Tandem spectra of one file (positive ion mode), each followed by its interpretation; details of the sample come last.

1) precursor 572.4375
89.0612/3.44;133.0868/5.32 C6H13O3+;155.1444/1.72;177.1112/3.46 C8H17O4+;355.2853/8.12;383.3163/28.10;411.3446/11.10 C25H47O4+ loss of C3H15NO6;415.2538/11.16 C18H39O10+ loss of C10H23N;555.4091/12.10 C28H59O10+ loss of NH3;572.4377/100.00 C28H62NO10+ (precursor)
Annotation: C28H62NO10+; most likely C28H58O10 as [M+NH4]+. No structure assigned. Likely class: Organooxygen compounds. Eluted at 63 s.
Ranked candidates for C28H58O10 [M+NH4]+: CCCCCCCCCCOCCOCCOCCOCCOCCOCCOCCOCCOCCO 41% | CC(C)CCCCCCCOCCOCCOCCOCCOCCOCCOCCOCCOCCO 5% | CCCCCCC(CCC)OCCOCCOCCOCCOCCOCCOCCOCCOCCO 4% | CCCCCCCCC(C)OCCOCCOCCOCCOCCOCCOCCOCCOCCO (in silico) 3% | something else 47%

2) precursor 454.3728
89.0607/12.37 C4H9O2+;133.0863/16.20 C6H13O3+;141.0908/4.73 C8H13O2+;149.0235/12.24;177.1128/5.43 C8H17O4+;239.1550/6.41;283.1754/59.42 C12H27O7+ loss of C11H25N;413.2687/7.28;437.3465/40.14 C23H49O7+ loss of NH3;454.3728/100.00 C23H52NO7+ (precursor)
Annotation: Tentatively CCCCCCCCCCCOCCOCCOCCOCCOCCOCCO or a related isomer (C23H48O7, [M+NH4]+). Likely class: Organooxygen compounds. Eluted at 82 s.
Ranked candidates for C23H48O7 [M+NH4]+: CCCCCCCCCCCOCCOCCOCCOCCOCCOCCO 39% | CCCCCCCCCC(C)OCCOCCOCCOCCOCCOCCO (in silico) 3% | something else 58%

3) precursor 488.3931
119.0861/5.56 C9H11+;127.1123/7.54 C8H15O+;299.2220/7.46 C17H31O4+ loss of C10H23NO2;327.2531/100.00 C19H35O4+ loss of C8H19NO2;355.2841/5.08 C21H39O4+ loss of C6H15NO2;359.2092/3.64;415.2111/15.01;471.2672/3.73;471.3297/8.79;488.3915/42.99 C27H54NO6+ (precursor)
Annotation: Tentative composition C27H54NO6+. Eluted at 67 s.

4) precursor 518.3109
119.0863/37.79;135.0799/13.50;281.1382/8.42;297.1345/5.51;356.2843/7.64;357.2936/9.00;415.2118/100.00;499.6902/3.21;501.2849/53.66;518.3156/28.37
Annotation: Precursor loses NH3 to 501.2849. Fragments with one fitting formula: 119.0863 C9H11+. No formula scored well. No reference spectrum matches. Eluted at 54 s.

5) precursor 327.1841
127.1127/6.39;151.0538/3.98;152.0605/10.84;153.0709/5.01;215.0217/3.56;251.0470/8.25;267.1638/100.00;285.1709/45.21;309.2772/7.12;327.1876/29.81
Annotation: Reads as metal adduct ion. Eluted at 89 s.

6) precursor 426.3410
89.0594/13.62 C4H9O2+;133.0836/13.10;133.0908/7.77;171.1728/11.41;177.1117/14.94 C8H17O4+;283.1768/44.26 C12H27O7+ loss of C9H21N;344.2447/11.66;352.0961/10.11;409.3168/82.81 C21H45O7+ loss of NH3;426.3425/100.00 C21H48NO7+ (precursor)
Annotation: C21H48NO7+; most likely C21H44O7 as [M+NH4]+. No structure assigned. Eluted at 56 s.
Ranked candidates for C21H44O7 [M+NH4]+: CCCCCCCCCOCCOCCOCCOCCOCCOCCO 45% | something else 55%

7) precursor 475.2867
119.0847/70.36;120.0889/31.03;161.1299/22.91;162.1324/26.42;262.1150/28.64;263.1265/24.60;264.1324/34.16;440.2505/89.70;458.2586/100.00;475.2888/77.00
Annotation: Precursor loses NH3 to 458.2586, H2O + NH3 to 440.2505. No formula scored well. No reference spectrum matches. Eluted at 59 s.

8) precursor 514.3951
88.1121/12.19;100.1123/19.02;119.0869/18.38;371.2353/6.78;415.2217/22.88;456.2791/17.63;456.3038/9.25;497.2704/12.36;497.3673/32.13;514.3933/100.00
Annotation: Tentative composition C25H56NO9+. This scan alone may not settle the call. Eluted at 60 s.

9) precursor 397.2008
101.0241/5.39 C4H5O3+;107.0865/16.87 C8H11+;119.0857/23.77 C9H11+;133.0651/18.98 C9H9O+;135.0807/42.24 C9H11O+;149.0967/7.14 C10H13O+;199.1106/8.18 C14H15O+ loss of C10H14O4;207.1015/33.69 C12H15O3+ loss of C12H14O2;263.1273/33.11 C15H19O4+ loss of C9H10O;397.2003/100.00 C24H29O5+ (precursor)
Annotation: Tentative composition C24H29O5+. Eluted at 71 s.
Ranked candidates for C24H30O6 [M+H-H2O]+: Dimethyldibenzylidene sorbitol, Cc1ccc(C2OC3COC(c4ccc(C)c(C)c4)OC3C(C(O)CO)O2)cc1C 10% | Cc1cc(C)cc(C2OC3COC(c4cc(C)cc(C)c4)OC3C(C(O)CO)O2)c1 3% | something else 87%

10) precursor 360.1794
105.0342/20.21 C7H5O+;163.0756/100.00 C10H11O2+ loss of C10H15NO3;343.1548/13.43 C20H23O5+ loss of NH3
Annotation: Tentatively Di(propylene glycol) dibenzoate, CC(COCC(C)OC(=O)c1ccccc1)OC(=O)c1ccccc1 or a related isomer (C20H22O5, [M+NH4]+). Eluted at 61 s.
Ranked candidates for C20H22O5 [M+NH4]+: Di(propylene glycol) dibenzoate, CC(COCC(C)OC(=O)c1ccccc1)OC(=O)c1ccccc1 40% | 3-(3-benzoyloxypropoxy)propyl benzoate, O=C(OCCCOCCCOC(=O)c1ccccc1)c1ccccc1 8% | 2-(2-benzoyloxypropoxy)propyl benzoate, CC(COC(=O)c1ccccc1)OCC(C)OC(=O)c1ccccc1 4% | 2-(1-benzoyloxypropan-2-yloxy)propyl benzoate, CC(COC(=O)c1ccccc1)OC(C)COC(=O)c1ccccc1 3% | something else 45%

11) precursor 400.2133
119.0849/26.98 C9H11+;133.0641/100.00 C9H9O+;159.1159/44.00 C12H15+;187.1115/62.57 C13H15O+;199.0724/40.95;200.0768/32.94;233.1173/77.98 C14H17O3+ loss of C9H13NO2;299.1612/33.36;300.1652/75.58;400.2147/45.97 C23H30NO5+ (precursor)
Annotation: Tentative composition C23H30NO5+. This scan alone may not settle the call. Eluted at 66 s.

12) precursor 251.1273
56.9655/5.46;81.0744/6.51;105.0705/9.27 C8H9+ loss of C6H10O4;121.0317/5.97;133.0644/100.00 C9H9O+ loss of C5H10O3;135.1097/8.41;149.0251/54.39;173.9710/7.16;181.0874/9.74
Annotation: C14H19O4+; most likely C14H18O4 as [M+H]+. No structure assigned. This scan alone may not settle the call. Eluted at 60 s.

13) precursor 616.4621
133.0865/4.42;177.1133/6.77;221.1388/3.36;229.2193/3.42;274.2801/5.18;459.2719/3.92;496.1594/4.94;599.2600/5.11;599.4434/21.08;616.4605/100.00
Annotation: Composition C30H66NO11+; not identified further. This scan alone may not settle the call. Eluted at 68 s.

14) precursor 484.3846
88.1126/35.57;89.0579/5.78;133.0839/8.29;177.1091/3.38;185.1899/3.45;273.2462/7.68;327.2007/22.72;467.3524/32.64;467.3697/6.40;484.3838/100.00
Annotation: Composition C24H54NO8+; not identified further. This scan alone may not settle the call. Eluted at 69 s.

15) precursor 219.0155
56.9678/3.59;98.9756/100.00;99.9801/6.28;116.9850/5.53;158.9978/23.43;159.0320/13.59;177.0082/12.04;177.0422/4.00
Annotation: Likely calcium adduct ion: CaC4H9N3O5+. Eluted at 89 s.

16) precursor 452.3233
119.0853/14.23 C9H11+;145.1224/15.64 C8H17O2+;155.0709/22.56 C8H11O3+;163.1334/21.67 C8H19O3+;217.1078/13.21 C10H17O5+;273.1694/9.36;317.1960/52.59;435.1768/24.66;435.2971/39.99 C22H43O8+ loss of NH3;452.3200/100.00 C22H46NO8+ (precursor)
Annotation: Composition C22H46NO8+; not identified further. Eluted at 54 s.

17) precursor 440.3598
89.0592/10.64 C4H9O2+;133.0867/10.49 C6H13O3+;177.1142/6.79 C11H15NO+•;198.9881/6.82;239.1585/4.98;283.1750/35.64 C12H27O7+ loss of C10H23N;289.1402/5.02;338.9670/4.94;423.3303/58.89 C22H47O7+ loss of NH3;440.3572/100.00 C22H50NO7+ (precursor)
Annotation: Tentatively CCCCCCCCCCOCCOCCOCCOCCOCCOCCO or a related isomer (C22H46O7, [M+NH4]+). Eluted at 69 s.
Ranked candidates for C22H46O7 [M+NH4]+: CCCCCCCCCCOCCOCCOCCOCCOCCOCCO 58% | CC(C)CCCCCCCOCCOCCOCCOCCOCCOCCO 5% | CCCCCC(CCC)COCCOCCOCCOCCOCCOCCO 3% | something else 34%

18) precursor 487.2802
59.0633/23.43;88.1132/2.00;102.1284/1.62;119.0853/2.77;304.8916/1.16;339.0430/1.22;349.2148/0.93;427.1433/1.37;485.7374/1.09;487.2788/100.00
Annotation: Fragments with one fitting formula: 119.0853 C9H11+, 102.1284 C6H16N+, 88.1132 C5H14N+. No formula scored well. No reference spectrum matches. Eluted at 51 s.

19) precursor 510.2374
175.0157/3.01;331.1297/24.93;377.0899/9.57;387.1931/16.69;395.1009/30.10 C15H25O8P2+ loss of C7H17N;433.1516/14.20 C19H31O7P2+ loss of C3H11NO;451.1622/100.00 C19H33O8P2+ loss of C3H9N;493.2102/99.22 C22H39O8P2+ loss of NH3;510.2377/18.08 C22H42NO8P2+ (precursor)
Annotation: C22H42NO8P2+; most likely C22H38O8P2 as [M+NH4]+. No structure assigned. This scan alone may not settle the call. Eluted at 51 s.

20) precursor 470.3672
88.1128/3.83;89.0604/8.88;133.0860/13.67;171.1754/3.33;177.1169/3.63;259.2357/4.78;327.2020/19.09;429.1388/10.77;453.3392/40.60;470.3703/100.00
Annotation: C23H52NO8+; most likely C23H48O8 as [M+NH4]+. No structure assigned. Eluted at 56 s.

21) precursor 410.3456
89.0604/13.70;133.0843/15.99;239.1501/100.00 C10H23O6+ loss of C11H25N;268.1709/14.05;287.2585/11.18;350.1662/18.52;369.1774/10.14;393.2419/27.49;393.3239/82.62 C21H45O6+ loss of NH3;410.3450/92.43 C21H48NO6+ (precursor)
Annotation: C21H48NO6+; most likely C21H44O6 as [M+NH4]+. No structure assigned. This scan alone may not settle the call. Eluted at 89 s.
Ranked candidates for C21H44O6 [M+NH4]+: 2-[2-[2-[2-(2-undecoxyethoxy)ethoxy]ethoxy]ethoxy]ethanol, CCCCCCCCCCCOCCOCCOCCOCCOCCO 25% | CCCCCCCC(C)CCOCCOCCOCCOCCOCCO 4% | CCCCCCCCCC(C)OCCOCCOCCOCCOCCO 4% | CCCCCCCCC(C)COCCOCCOCCOCCOCCO 3% | something else 64%

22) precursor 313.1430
91.0555/77.25;149.0231/100.00 C8H5O3+ loss of C11H16O;205.0860/28.25 C12H13O3+ loss of C7H8O;215.1375/5.69;215.1517/4.76;313.1401/37.21 C19H21O4+ (precursor)
Annotation: Likely Benzyl butyl phthalate, CCCCOC(=O)c1ccccc1C(=O)OCc1ccccc1 or a close isomer (C19H20O4, [M+H]+). Likely class: Benzene and substituted derivatives. This scan alone may not settle the call. Eluted at 63 s.
Ranked candidates for C19H20O4 [M+H]+: Benzyl butyl phthalate, CCCCOC(=O)c1ccccc1C(=O)OCc1ccccc1 80% | something else 20%

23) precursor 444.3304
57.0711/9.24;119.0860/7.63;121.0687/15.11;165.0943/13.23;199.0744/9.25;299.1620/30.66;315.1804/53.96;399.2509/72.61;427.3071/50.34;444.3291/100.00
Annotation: Composition C24H46NO6+; not identified further. This scan alone may not settle the call. Eluted at 72 s.

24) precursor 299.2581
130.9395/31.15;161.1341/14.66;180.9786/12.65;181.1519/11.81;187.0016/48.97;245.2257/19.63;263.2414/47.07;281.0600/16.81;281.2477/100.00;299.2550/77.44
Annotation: Precursor loses H2O to 281.2477, 3 H2O to 245.2257. No formula scored well. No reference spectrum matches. Eluted at 61 s.

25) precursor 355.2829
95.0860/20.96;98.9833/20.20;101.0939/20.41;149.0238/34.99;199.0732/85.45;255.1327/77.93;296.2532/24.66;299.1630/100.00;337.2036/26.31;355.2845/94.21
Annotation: Fragments with one fitting formula: 95.0860 C7H11+. No formula scored well. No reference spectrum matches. Eluted at 66 s.

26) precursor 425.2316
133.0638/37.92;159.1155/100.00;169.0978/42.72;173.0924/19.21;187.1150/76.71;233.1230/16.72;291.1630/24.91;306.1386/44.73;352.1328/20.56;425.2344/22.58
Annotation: Tentative composition C26H33O5+. This scan alone may not settle the call. Eluted at 66 s.

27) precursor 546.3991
133.0848/5.50;247.2069/5.30 C17H27O+;291.2333/8.58 C19H31O2+;335.2573/3.29;403.2327/13.61 C20H35O8+ loss of C9H21N;425.1644/4.44;426.1534/5.57;444.1632/4.19;529.3725/39.38 C29H53O8+ loss of NH3;546.4002/100.00 C29H56NO8+ (precursor)
Annotation: Tentative composition C29H56NO8+. Eluted at 90 s.
Ranked candidates for C29H52O8 [M+NH4]+: CCCCCCCCCc1ccc(OCCOCCOCCOCCOCCOCCOCCO)cc1 22% | something else 78%

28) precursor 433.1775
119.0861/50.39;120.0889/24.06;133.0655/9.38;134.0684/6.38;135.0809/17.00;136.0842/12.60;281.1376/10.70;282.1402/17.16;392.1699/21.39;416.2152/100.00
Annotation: Fragments with one fitting formula: 119.0861 C9H11+. No formula scored well. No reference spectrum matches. Eluted at 61 s.

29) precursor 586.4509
88.1117/10.40;133.0848/8.11;177.1131/5.04 C8H17O4+;221.1418/3.21 C13H19NO2+•;415.2554/14.32 C18H39O10+ loss of C11H25N;474.2718/2.94;569.4099/5.48;569.4313/10.31;584.5637/1.96;586.4511/100.00 C29H64NO10+ (precursor)
Annotation: Composition C29H64NO10+; not identified further. Likely class: Organooxygen compounds. This scan alone may not settle the call. Eluted at 82 s.

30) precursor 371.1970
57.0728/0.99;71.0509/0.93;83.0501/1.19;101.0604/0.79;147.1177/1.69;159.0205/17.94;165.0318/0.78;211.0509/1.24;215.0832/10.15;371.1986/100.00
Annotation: Fragments with one fitting formula: 147.1177 C11H15+, 83.0501 C5H7O+. Candidate ion formulas, none certain: C19H32O5P+ 0.16. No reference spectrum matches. Eluted at 80 s.

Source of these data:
Species: Homo sapiens
Method: positive mode
Clinical group: proliferative diabetic retinopathy
Material: vitreous body
Title: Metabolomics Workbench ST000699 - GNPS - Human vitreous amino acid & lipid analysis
